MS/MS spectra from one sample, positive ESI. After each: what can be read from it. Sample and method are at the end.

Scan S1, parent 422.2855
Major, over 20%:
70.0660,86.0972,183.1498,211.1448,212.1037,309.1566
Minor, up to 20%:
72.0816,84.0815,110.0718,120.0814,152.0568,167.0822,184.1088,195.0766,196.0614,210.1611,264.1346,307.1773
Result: Small ions: 167.0822 C8H11N2O2+, 120.0814 C8H10N+, 110.0718 C5H8N3+, 86.0972 C5H12N+, 84.0815 C5H10N+. Possible markers: 86.0972 (leucine or isoleucine immonium). No formula scored well. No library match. Eluted at 7.2 min.

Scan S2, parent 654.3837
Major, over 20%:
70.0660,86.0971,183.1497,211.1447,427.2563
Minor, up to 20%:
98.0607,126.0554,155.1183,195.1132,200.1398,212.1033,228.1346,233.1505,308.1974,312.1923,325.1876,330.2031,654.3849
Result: Tentatively CCC(C)C(NC(=O)C(N)CC(N)=O)C(=O)N1CCCC1C(=O)N1CCCC1C(=O)NC(CC(C)C)C(=O)NC(C(=O)O)C(C)O or a related isomer (C30H51N7O9, [M+H]+). Class: Polypeptides. Eluted at 7.3 min.
Peaks: 654.3849 precursor; 427.2563 C20H35N4O6+; 330.2031 C15H28N3O5+; 312.1923 C15H26N3O4+; 308.1974 C16H26N3O3+; 233.1505 C10H21N2O4+; 228.1346 C10H18N3O3+; 212.1033 C9H14N3O3+; 211.1447 C11H19N2O2+; 200.1398 C9H18N3O2+; 195.1132 C10H15N2O2+; 183.1497 C10H19N2O+; 126.0554 C6H8NO2+; 98.0607 C5H8NO+; 86.0971 C5H12N+; 70.0660 C4H8N+
Possible structures for C30H51N7O9 [M+H]+ (probability): 0.52 CCC(C)C(NC(=O)C(N)CC(N)=O)C(=O)N1CCCC1C(=O)N1CCCC1C(=O)NC(CC(C)C)C(=O)NC(C(=O)O)C(C)O; 0.06 CC(C)CC(NC(=O)C1CCCN1C(=O)C1CCCN1C(=O)C(CC(C)C)NC(=O)C(N)CC(N)=O)C(=O)NC(C(=O)O)C(C)O; 0.03 CCC(C)C(NC(=O)C1CCCN1C(=O)C1CCCN1C(=O)C(NC(=O)C(N)CC(N)=O)C(C)CC)C(=O)NC(C(=O)O)C(C)O (in silico); 0.39 something else

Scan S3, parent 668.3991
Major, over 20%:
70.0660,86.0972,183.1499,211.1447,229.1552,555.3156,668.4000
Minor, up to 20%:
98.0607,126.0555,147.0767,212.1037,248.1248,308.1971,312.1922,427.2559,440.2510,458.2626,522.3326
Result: Tentatively CCC(C)C(N)C(=O)N1CCCC1C(=O)N1CCCC1C(=O)NC(CC(C)C)C(=O)NC(C(=O)NC(CCC(N)=O)C(=O)O)C(C)O or a related isomer (C31H53N7O9, [M+H]+). Eluted at 7.3 min.
Peaks: 668.4000 precursor; 555.3156 C25H43N6O8+; 458.2626 C20H36N5O7+; 440.2510 C20H34N5O6+; 427.2559 C20H35N4O6+; 312.1922 C15H26N3O4+; 308.1971 C16H26N3O3+; 248.1248 C9H18N3O5+; 229.1552 C11H21N2O3+; 212.1037 C9H14N3O3+; 211.1447 C11H19N2O2+; 183.1499 C10H19N2O+; 147.0767 C5H11N2O3+; 126.0555 C6H8NO2+; 98.0607 C5H8NO+; 86.0972 C5H12N+; 70.0660 C4H8N+
Possible structures for C31H53N7O9 [M+H]+ (probability): 0.19 CCC(C)C(N)C(=O)N1CCCC1C(=O)N1CCCC1C(=O)NC(CC(C)C)C(=O)NC(C(=O)NC(CCC(N)=O)C(=O)O)C(C)O; 0.81 something else

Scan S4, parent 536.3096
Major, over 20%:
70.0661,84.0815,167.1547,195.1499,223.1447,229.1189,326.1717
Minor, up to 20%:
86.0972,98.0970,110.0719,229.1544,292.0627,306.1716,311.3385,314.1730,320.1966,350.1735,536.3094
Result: Tentative composition C26H42N5O7+. Eluted at 7.3 min.
Peaks: 536.3094 precursor; 326.1717 C15H24N3O5+; 229.1189 C10H17N2O4+; 223.1447 C12H19N2O2+; 195.1499 C11H19N2O+; 167.1547 C10H19N2+; 98.0970 C6H12N+; 84.0815 C5H10N+; 70.0661 C4H8N+

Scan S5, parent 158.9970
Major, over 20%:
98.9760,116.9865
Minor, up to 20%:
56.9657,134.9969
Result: Reads as inorganic or metal-containing ion. Eluted at 7.3 min.

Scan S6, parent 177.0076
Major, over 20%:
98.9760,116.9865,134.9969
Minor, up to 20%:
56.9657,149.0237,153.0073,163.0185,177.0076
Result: Reads as calcium adduct ion (CaC4H9O5+). Eluted at 7.3 min.

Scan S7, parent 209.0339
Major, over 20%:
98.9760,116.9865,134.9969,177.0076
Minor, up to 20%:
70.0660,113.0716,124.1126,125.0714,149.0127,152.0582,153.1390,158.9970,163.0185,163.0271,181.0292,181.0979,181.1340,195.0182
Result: Reads as calcium adduct ion (CaC5H13O6+). Eluted at 7.3 min.

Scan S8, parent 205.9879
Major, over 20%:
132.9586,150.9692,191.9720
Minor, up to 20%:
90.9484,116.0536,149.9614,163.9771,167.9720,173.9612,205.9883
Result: Reads as inorganic or metal-containing ion. Eluted at 7.3 min.

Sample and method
Organism: Pseudomonas plecoglossicida
Mass spectrometer: Q Exactive
Preparation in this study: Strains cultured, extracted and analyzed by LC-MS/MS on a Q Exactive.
Strain: YNA158
Data set: Tiny Earth JGI strains Batch 1
